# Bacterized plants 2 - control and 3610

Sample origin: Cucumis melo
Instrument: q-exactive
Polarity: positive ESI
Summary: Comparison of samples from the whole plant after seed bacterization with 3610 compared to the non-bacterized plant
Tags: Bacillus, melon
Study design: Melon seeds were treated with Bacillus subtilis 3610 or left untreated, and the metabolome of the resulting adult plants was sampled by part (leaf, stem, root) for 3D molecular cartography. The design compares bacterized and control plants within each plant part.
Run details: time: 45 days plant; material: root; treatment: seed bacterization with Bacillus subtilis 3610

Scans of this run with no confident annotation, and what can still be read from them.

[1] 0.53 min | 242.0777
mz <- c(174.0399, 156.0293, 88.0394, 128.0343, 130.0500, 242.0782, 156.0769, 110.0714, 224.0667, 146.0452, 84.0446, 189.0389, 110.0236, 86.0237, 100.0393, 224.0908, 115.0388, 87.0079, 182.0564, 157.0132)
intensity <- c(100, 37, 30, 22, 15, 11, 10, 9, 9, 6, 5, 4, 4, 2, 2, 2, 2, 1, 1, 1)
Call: Mass differences fit C3H2O3 to 156.0769. C9H12N3O5+; most likely C9H11N3O5 as [M+H]+. No structure assigned. Class: Carboxylic acids and derivatives. Confidence 0.86.

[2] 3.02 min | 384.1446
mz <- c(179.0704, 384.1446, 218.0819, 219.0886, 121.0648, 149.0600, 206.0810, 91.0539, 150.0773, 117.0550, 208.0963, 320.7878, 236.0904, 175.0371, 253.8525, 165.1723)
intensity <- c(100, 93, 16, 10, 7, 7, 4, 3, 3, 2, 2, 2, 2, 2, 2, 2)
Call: [M+H]+ of C21H21NO6; best candidate, uncertain: Coulteropine, COc1c2c(cc3c1C(=O)Cc1ccc4c(c1CN(C)CC3)OCO4)OCO2. Confidence 0.64.
Chance of each structure for C21H21NO6 [M+H]+: 64% Coulteropine, COc1c2c(cc3c1C(=O)Cc1ccc4c(c1CN(C)CC3)OCO4)OCO2 | 36% none of these

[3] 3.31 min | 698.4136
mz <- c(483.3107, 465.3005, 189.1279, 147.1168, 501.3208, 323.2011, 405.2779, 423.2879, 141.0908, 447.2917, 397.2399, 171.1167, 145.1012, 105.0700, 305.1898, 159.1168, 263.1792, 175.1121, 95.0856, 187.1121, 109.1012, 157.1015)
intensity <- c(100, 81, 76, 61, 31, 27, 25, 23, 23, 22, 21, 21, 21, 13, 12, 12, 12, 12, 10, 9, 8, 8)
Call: Composition C36H60NO12+; not identified further. Confidence 0.99.

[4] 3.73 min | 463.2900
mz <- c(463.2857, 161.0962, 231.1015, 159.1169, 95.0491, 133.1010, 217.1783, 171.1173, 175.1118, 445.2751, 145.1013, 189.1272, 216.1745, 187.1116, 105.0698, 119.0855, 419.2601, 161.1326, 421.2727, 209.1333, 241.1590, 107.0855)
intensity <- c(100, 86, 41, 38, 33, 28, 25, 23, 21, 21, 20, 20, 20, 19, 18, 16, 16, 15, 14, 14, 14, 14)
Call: Low-mass fragments fit 171.1173 C13H15+, 159.1169 C12H15+, 133.1010 C10H13+.

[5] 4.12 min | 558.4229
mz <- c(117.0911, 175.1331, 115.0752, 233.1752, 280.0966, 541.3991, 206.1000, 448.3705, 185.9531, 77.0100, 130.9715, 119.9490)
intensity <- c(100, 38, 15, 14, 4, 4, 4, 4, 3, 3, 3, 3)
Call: [M+NH4]+ of C27H56O10; best candidate, uncertain: PPG (9), CC(O)COC(C)COC(C)COC(C)COC(C)COC(C)COC(C)COC(C)COC(C)CO. Class: Organooxygen compounds. Confidence 0.66.
Chance of each structure for C27H56O10 [M+NH4]+: 66% PPG (9), CC(O)COC(C)COC(C)COC(C)COC(C)COC(C)COC(C)COC(C)COC(C)CO | 34% none of these

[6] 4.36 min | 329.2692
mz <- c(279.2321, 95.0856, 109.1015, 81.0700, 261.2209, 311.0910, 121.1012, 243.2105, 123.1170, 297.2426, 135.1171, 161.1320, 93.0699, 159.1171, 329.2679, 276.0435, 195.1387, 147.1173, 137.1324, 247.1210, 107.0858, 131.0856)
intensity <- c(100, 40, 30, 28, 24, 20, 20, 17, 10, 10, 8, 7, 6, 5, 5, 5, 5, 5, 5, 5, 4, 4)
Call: C19H37O4+; most likely C19H36O4 as [M+H]+. No structure assigned. Confidence 0.85.

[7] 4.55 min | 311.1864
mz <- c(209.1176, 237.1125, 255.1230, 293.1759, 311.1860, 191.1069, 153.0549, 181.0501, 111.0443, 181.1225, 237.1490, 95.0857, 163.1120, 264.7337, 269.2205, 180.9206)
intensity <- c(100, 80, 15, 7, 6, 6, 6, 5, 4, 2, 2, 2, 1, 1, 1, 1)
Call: Mass differences fit C4H8 to 255.1230. C17H27O5+; most likely C17H26O5 as [M+H]+. No structure assigned. Confidence 0.83.

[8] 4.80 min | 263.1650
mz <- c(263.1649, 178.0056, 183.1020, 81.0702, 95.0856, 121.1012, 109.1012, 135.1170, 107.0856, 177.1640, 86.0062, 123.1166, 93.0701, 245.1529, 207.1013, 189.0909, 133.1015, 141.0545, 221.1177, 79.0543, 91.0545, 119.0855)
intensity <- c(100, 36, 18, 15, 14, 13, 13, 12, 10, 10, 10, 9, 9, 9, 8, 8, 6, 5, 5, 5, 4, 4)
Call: Mass differences fit C3H6 to 221.1177, C4H8 to 207.1013, C3H2O3 to 177.1640. C16H23O3+; most likely C16H22O3 as [M+H]+. No structure assigned. Confidence 0.88.

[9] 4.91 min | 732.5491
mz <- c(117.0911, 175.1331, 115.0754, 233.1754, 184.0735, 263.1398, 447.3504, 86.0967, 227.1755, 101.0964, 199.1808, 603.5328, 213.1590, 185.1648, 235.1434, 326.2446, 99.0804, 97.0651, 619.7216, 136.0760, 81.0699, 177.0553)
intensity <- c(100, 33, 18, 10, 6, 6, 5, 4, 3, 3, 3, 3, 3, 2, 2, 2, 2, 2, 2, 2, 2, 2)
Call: [M+NH4]+ of C36H74O13, probably PPG (12), CC(O)COC(C)COC(C)COC(C)COC(C)COC(C)COC(C)COC(C)COC(C)COC(C)COC(C)COC(C)CO. Class: Organooxygen compounds. Confidence 0.87.
Chance of each structure for C36H74O13 [M+NH4]+: 87% PPG (12), CC(O)COC(C)COC(C)COC(C)COC(C)COC(C)COC(C)COC(C)COC(C)COC(C)COC(C)COC(C)CO | 13% none of these

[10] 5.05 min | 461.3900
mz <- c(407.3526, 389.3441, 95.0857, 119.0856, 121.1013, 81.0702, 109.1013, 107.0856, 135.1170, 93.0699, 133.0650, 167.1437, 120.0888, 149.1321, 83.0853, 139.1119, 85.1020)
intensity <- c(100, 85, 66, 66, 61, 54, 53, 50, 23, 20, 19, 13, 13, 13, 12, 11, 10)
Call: Low-mass fragments fit 121.1013 C9H13+, 119.0856 C9H11+, 95.0857 C7H11+.

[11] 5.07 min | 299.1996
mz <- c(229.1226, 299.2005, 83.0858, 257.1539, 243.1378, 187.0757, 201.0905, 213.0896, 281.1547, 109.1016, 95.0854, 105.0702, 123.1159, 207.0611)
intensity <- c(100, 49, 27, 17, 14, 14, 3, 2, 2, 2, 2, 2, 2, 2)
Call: Mass differences fit C4H8 to 243.1378. C20H27O2+; most likely C20H26O2 as [M+H]+. No structure assigned. Confidence 0.72.
Chance of each structure for C20H26O2 [M+H]+: 21% CC(C)=CCCc1c(C)ccc2cc(C(C)C)c(O)c(O)c12 | 18% Cc1ccc2cc(C(C)C)c(O)c3c2c1CCCC(C)(C)O3 | 7% Cc1c2c(cc3cc(C(C)C)c(O)c(O)c13)C(C)(C)CCC2 | 5% CC(C)c1cc2c(c3c1OCO3)C1(C)CCCC(C)(C)C1=C2 | 4% CC(C)c1c(O)ccc2c1C(=O)C=C1C(C)(C)CCCC12C | 45% none of these

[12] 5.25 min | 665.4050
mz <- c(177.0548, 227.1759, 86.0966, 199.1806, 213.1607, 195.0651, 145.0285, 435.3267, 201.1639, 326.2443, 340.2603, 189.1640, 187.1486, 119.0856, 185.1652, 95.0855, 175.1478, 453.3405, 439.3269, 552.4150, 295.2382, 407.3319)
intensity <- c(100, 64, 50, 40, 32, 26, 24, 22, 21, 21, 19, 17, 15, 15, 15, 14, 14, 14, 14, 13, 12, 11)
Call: Low-mass fragments fit 119.0856 C9H11+, 95.0855 C7H11+, 86.0966 C5H12N+.

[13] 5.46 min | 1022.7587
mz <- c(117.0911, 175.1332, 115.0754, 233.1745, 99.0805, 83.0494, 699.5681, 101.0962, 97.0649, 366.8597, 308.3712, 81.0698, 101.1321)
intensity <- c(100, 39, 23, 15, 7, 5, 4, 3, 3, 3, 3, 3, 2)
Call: [M+NH4]+ of C51H104O18; best candidate, uncertain: CC(O)COC(C)COC(C)COC(C)COC(C)COC(C)COC(C)COC(C)COC(C)COC(C)COC(C)COC(C)COC(C)COC(C)COC(C)COC(C)COC(C)CO. Confidence 0.60.
Chance of each structure for C51H104O18 [M+NH4]+: 60% CC(O)COC(C)COC(C)COC(C)COC(C)COC(C)COC(C)COC(C)COC(C)COC(C)COC(C)COC(C)COC(C)COC(C)COC(C)COC(C)COC(C)CO | 40% none of these

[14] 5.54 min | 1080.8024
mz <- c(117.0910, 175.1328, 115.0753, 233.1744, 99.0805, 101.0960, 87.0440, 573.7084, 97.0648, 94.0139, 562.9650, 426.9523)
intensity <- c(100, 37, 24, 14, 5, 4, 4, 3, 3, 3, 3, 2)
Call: [M+NH4]+ of C54H110O19; best candidate, uncertain: CC(O)COC(C)COC(C)COC(C)COC(C)COC(C)COC(C)COC(C)COC(C)COC(C)COC(C)COC(C)COC(C)COC(C)COC(C)COC(C)COC(C)COC(C)CO. Class: Organooxygen compounds. Confidence 0.63.
Chance of each structure for C54H110O19 [M+NH4]+: 63% CC(O)COC(C)COC(C)COC(C)COC(C)COC(C)COC(C)COC(C)COC(C)COC(C)COC(C)COC(C)COC(C)COC(C)COC(C)COC(C)COC(C)COC(C)CO | 37% none of these

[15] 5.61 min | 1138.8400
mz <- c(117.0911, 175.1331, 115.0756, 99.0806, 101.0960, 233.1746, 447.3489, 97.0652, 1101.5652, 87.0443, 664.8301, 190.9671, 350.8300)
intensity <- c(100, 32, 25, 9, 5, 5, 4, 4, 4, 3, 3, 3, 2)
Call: [M+NH4]+ of C57H116O20; best candidate, uncertain: CC(O)COC(C)COC(C)COC(C)COC(C)COC(C)COC(C)COC(C)COC(C)COC(C)COC(C)COC(C)COC(C)COC(C)COC(C)COC(C)COC(C)COC(C)COC(C)CO. Confidence 0.61.
Chance of each structure for C57H116O20 [M+NH4]+: 61% CC(O)COC(C)COC(C)COC(C)COC(C)COC(C)COC(C)COC(C)COC(C)COC(C)COC(C)COC(C)COC(C)COC(C)COC(C)COC(C)COC(C)COC(C)COC(C)CO | 39% none of these

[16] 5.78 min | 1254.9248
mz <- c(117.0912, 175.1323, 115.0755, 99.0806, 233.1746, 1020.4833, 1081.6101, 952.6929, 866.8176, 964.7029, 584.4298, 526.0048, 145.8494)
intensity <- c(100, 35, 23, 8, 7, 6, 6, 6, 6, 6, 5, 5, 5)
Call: [M+NH4]+ of C63H128O22, probably CC(O)COC(C)COC(C)COC(C)COC(C)COC(C)COC(C)COC(C)COC(C)COC(C)COC(C)COC(C)COC(C)COC(C)COC(C)COC(C)COC(C)COC(C)COC(C)COC(C)COC(C)CO. Confidence 0.74.
Chance of each structure for C63H128O22 [M+NH4]+: 74% CC(O)COC(C)COC(C)COC(C)COC(C)COC(C)COC(C)COC(C)COC(C)COC(C)COC(C)COC(C)COC(C)COC(C)COC(C)COC(C)COC(C)COC(C)COC(C)COC(C)COC(C)CO | 26% none of these

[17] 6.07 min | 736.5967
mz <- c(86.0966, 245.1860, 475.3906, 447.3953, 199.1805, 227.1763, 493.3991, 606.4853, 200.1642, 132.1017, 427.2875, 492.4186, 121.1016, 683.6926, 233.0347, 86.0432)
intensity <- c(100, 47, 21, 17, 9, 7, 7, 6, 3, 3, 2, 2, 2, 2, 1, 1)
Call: Low-mass fragments fit 86.0966 C5H12N+. Ranked ion formulas (unconfirmed): C46H78N3O4+ 0.08.

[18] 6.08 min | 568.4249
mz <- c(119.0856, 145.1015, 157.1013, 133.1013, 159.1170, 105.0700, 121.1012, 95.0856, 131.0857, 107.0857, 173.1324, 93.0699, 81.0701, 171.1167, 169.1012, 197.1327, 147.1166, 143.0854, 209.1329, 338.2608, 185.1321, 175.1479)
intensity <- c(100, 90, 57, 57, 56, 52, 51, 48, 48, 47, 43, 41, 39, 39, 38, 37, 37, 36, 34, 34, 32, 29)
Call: Low-mass fragments fit 157.1013 C12H13+, 145.1015 C11H13+, 119.0856 C9H11+.

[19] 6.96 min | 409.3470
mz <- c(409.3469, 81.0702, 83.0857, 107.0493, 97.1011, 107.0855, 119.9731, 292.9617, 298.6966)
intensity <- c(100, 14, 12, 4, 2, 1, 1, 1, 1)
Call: Tentatively CCC(C=CC(C)C1CCC2C3C(=O)C=C4C=CCCC4(C)C3CCC12C)C(C)C or a related isomer (C29H44O, [M+H]+). Confidence 0.52.
Chance of each structure for C29H44O [M+H]+: 43% CCC(C=CC(C)C1CCC2C3C(=O)C=C4C=CCCC4(C)C3CCC12C)C(C)C | 16% CCC(C=CC(C)C1CCC2C3CC(=O)C4=CC=CCC4(C)C3CCC12C)C(C)C | 41% none of these
